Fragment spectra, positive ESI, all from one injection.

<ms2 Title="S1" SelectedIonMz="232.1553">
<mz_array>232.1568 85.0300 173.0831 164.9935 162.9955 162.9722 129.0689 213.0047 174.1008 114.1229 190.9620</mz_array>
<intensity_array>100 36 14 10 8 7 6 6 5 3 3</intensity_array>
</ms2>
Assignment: Precursor loses C3H9N to 173.0831. Best ion formula, uncertain: C11H22NO4+. tR 124 s.

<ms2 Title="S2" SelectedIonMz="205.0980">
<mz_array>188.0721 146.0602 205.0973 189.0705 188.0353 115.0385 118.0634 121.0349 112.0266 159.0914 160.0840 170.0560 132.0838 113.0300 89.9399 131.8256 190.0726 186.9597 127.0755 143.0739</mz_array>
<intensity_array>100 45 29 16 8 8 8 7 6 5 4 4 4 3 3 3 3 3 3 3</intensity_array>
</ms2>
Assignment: Precursor loses NH3 to 188.0721. Likely Tryptophan, NC(Cc1c[nH]c2ccccc12)C(=O)O (C11H12N2O2, [M+H]+). A better scan would help confirm this. tR 125 s.
Chance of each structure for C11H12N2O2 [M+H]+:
- Tryptophan, NC(Cc1c[nH]c2ccccc12)C(=O)O 0.70
- other 0.30

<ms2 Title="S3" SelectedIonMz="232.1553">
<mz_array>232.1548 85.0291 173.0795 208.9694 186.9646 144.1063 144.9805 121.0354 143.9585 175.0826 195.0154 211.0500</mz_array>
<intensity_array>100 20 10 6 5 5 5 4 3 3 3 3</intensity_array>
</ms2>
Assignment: Ion formula C11H22NO4+; adduct and structure open. A better scan would help confirm this. tR 125 s.

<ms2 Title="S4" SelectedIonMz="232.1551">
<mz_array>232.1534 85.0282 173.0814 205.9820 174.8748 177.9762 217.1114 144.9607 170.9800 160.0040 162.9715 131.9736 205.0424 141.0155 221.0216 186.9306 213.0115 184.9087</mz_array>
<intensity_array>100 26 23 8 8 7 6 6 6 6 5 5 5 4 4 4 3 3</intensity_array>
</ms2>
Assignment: Precursor loses C3H9N to 173.0814. Main product ions: 173.0814 C8H13O4+, 85.0282 C4H5O2+. Best ion formula, uncertain: C11H22NO4+. tR 126 s.

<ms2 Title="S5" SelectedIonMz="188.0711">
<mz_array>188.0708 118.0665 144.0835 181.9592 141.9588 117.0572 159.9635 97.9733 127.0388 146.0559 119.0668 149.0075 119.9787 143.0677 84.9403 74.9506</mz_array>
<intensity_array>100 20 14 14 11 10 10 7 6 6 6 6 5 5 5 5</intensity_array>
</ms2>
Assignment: Ion formula C11H10NO2+; adduct and structure open. tR 133 s.

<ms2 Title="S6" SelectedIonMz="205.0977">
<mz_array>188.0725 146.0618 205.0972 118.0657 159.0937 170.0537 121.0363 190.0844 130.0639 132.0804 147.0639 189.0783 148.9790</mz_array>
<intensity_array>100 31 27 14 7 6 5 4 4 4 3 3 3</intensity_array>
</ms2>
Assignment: Best ion formula, uncertain: C11H13N2O2+. A better scan would help confirm this. tR 134 s.

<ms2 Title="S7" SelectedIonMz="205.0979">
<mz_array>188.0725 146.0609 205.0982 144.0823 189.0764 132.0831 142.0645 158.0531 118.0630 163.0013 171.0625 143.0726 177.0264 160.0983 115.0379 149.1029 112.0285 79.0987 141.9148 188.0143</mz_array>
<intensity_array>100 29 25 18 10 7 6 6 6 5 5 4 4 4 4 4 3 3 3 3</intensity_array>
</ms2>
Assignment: Precursor loses NH3 to 188.0725. Ion formula C11H13N2O2+; adduct and structure open. A better scan would help confirm this. tR 147 s.

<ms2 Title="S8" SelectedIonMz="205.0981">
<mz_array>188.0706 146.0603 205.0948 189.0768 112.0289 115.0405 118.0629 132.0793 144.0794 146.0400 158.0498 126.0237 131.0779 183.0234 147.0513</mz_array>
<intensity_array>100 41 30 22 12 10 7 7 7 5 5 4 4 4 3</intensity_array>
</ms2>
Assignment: Precursor loses NH3 to 188.0706. Tentatively Tryptophan, NC(Cc1c[nH]c2ccccc12)C(=O)O (C11H12N2O2, [M+H]+). A better scan would help confirm this. tR 151 s.
Chance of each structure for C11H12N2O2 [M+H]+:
- Tryptophan, NC(Cc1c[nH]c2ccccc12)C(=O)O 0.69
- 2-(1H-indol-3-ylmethylamino)acetic acid, O=C(O)CNCc1c[nH]c2ccccc12 0.04
- other 0.27

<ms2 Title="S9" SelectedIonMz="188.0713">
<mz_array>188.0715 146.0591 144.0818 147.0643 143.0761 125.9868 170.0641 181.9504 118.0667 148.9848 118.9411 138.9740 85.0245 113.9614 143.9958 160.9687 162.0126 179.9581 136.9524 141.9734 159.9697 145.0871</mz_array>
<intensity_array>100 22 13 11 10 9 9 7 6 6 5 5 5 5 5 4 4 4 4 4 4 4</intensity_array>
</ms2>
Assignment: Precursor loses CO2 to 144.0818. Fragments: 146.0591 C9H8NO+, 144.0818 C10H10N+. Ion formula C11H10NO2+; adduct and structure open. tR 152 s.

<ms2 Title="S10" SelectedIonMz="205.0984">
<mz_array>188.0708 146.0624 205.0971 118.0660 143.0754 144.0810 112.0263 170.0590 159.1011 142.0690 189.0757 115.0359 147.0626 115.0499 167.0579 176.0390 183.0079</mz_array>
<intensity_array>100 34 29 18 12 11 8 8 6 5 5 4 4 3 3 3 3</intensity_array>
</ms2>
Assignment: Precursor loses NH3 to 188.0708. Tentatively Tryptophan, NC(Cc1c[nH]c2ccccc12)C(=O)O (C11H12N2O2, [M+H]+). Likely class: Indoles and derivatives. A better scan would help confirm this. tR 153 s.
Chance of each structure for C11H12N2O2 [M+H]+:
- Tryptophan, NC(Cc1c[nH]c2ccccc12)C(=O)O 0.68
- 2-(1H-indol-3-ylmethylamino)acetic acid, O=C(O)CNCc1c[nH]c2ccccc12 0.03
- other 0.29

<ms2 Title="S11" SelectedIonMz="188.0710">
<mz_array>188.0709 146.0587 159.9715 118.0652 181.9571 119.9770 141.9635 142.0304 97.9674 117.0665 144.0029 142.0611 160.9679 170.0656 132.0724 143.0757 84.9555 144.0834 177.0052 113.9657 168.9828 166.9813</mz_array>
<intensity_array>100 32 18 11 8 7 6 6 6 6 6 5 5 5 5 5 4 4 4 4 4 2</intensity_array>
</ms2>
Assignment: Ion formula C11H10NO2+; adduct and structure open. tR 154 s.

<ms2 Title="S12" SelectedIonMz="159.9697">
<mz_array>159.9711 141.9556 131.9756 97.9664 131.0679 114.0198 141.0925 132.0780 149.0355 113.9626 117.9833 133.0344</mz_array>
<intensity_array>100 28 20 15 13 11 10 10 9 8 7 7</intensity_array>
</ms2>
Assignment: Likely inorganic or metal-containing ion. A better scan would help confirm this. tR 154 s.

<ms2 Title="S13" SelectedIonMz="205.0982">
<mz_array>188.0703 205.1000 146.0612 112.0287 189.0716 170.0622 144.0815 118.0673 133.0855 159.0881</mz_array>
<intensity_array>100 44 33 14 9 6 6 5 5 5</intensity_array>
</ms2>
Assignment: Tentatively Tryptophan, NC(Cc1c[nH]c2ccccc12)C(=O)O (C11H12N2O2, [M+H]+). A better scan would help confirm this. tR 155 s.
Chance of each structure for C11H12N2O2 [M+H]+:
- Tryptophan, NC(Cc1c[nH]c2ccccc12)C(=O)O 0.63
- other 0.37

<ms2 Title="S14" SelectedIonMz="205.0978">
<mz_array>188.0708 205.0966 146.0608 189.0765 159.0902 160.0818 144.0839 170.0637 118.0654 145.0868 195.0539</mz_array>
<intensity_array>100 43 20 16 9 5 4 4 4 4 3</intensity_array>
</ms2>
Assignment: Precursor loses NH3 to 188.0708. Tentatively Tryptophan, NC(Cc1c[nH]c2ccccc12)C(=O)O (C11H12N2O2, [M+H]+). A better scan would help confirm this. tR 156 s.
Chance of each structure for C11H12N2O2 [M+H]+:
- Tryptophan, NC(Cc1c[nH]c2ccccc12)C(=O)O 0.66
- 2-(1H-indol-3-ylmethylamino)acetic acid, O=C(O)CNCc1c[nH]c2ccccc12 0.04
- other 0.30

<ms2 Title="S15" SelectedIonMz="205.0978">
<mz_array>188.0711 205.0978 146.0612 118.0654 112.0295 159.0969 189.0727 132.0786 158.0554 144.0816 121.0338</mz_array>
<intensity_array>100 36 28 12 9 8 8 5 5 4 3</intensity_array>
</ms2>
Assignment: Precursor loses NH3 to 188.0711. Tentatively Tryptophan, NC(Cc1c[nH]c2ccccc12)C(=O)O (C11H12N2O2, [M+H]+). A better scan would help confirm this. tR 157 s.
Chance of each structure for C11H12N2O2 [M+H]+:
- Tryptophan, NC(Cc1c[nH]c2ccccc12)C(=O)O 0.68
- 2-(1H-indol-3-ylmethylamino)acetic acid, O=C(O)CNCc1c[nH]c2ccccc12 0.04
- other 0.28

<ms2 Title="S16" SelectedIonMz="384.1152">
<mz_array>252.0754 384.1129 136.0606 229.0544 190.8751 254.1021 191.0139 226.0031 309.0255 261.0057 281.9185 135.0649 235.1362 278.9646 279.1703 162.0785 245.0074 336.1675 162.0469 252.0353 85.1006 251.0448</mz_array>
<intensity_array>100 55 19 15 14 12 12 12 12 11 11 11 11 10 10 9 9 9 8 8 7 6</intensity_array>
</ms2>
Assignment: Assigned ions: 252.0353 C8H6N5O5+, 162.0785 C7H8N5+, 136.0606 C4H10NO4+, 135.0649 C5H11O4+. Likely S-N6-succinyladenosine, O=C(O)CC(Nc1ncnc2c1ncn2C1OC(CO)C(O)C1O)C(=O)O (C14H17N5O8, [M+H]+). tR 164 s.
Chance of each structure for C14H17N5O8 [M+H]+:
- S-N6-succinyladenosine, O=C(O)CC(Nc1ncnc2c1ncn2C1OC(CO)C(O)C1O)C(=O)O 0.77
- other 0.23

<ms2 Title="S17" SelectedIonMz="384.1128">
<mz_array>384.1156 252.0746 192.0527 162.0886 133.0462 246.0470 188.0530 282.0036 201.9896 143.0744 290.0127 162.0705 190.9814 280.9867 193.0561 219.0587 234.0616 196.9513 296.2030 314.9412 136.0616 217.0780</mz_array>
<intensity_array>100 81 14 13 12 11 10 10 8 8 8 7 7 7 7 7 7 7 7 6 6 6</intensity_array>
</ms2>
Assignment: Likely S-N6-succinyladenosine, O=C(O)CC(Nc1ncnc2c1ncn2C1OC(CO)C(O)C1O)C(=O)O (C14H17N5O8, [M+H]+). A better scan would help confirm this. tR 166 s.
Chance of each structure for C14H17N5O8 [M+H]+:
- S-N6-succinyladenosine, O=C(O)CC(Nc1ncnc2c1ncn2C1OC(CO)C(O)C1O)C(=O)O 0.72
- other 0.28

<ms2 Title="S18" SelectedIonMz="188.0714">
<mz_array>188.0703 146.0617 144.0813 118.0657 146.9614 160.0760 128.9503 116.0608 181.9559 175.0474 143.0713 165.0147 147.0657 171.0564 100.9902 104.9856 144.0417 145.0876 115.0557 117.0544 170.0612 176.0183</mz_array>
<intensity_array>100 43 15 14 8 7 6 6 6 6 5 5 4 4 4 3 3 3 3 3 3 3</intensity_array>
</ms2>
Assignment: Precursor loses CO to 160.0760, C2H2O to 146.0617, CO2 to 144.0813. Main product ions: 160.0760 C10H10NO+, 144.0813 C10H10N+, 118.0657 C8H8N+, 115.0557 C9H7+. Ion formula C11H10NO2+; adduct and structure open. tR 168 s.

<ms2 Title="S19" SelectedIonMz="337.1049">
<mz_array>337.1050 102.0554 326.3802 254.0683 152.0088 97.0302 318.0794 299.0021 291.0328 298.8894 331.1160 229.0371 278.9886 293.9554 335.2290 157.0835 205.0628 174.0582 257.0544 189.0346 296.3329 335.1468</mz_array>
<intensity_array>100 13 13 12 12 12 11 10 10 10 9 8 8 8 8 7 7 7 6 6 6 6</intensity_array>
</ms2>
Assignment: Precursor loses C5H8O4 to 205.0628. Best ion formula, uncertain: C18H18NaO5+. This ion alone may not settle the call. tR 174 s.

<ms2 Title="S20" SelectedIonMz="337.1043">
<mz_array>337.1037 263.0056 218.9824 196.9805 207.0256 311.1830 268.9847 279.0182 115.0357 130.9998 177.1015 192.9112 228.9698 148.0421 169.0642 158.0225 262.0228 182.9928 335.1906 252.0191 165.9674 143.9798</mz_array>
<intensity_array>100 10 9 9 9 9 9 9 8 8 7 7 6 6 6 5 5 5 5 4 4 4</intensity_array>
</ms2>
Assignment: Best ion formula, uncertain: C18H18NaO5+. This ion alone may not settle the call. tR 175 s.

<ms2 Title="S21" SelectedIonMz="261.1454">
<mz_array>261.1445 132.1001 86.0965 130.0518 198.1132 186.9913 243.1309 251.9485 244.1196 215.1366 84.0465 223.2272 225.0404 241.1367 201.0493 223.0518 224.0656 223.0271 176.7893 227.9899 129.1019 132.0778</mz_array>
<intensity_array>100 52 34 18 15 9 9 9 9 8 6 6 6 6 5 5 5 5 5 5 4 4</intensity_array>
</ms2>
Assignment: Precursor loses NH3 to 244.1196. Fragments: 198.1132 C10H16NO3+, 86.0965 C5H12N+. Ion formula C11H21N2O5+; adduct and structure open. tR 180 s.

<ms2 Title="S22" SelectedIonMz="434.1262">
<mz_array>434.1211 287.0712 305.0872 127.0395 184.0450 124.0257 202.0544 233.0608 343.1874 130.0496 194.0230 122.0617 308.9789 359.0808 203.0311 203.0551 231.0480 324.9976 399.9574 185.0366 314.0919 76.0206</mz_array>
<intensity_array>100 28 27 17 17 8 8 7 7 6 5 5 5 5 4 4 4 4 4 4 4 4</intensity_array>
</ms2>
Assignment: Precursor loses C8H13NO5 to 231.0480. tR 181 s.

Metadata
Species: Mus musculus
Acquired on: maXis
Material: fetal liver
Treatment: saline, no Streptococcus
Project: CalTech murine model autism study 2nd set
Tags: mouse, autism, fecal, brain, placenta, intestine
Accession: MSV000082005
